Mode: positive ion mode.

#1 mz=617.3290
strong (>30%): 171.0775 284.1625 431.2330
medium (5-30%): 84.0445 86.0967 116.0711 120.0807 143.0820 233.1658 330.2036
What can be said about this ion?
By mass alone: 120.0807 C8H10N+, 86.0967 C5H12N+, 84.0445 C4H6NO+. RT = 5.2 min

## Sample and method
Organism or sample type: Amycolatopsis japonicum
Instrument: Orbitrap ID-X
Preparation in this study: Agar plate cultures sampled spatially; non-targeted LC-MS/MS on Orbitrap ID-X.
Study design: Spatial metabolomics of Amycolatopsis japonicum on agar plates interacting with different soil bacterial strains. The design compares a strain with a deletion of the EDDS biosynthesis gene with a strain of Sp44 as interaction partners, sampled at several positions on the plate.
Sample metadata: setting: agar plate
Project: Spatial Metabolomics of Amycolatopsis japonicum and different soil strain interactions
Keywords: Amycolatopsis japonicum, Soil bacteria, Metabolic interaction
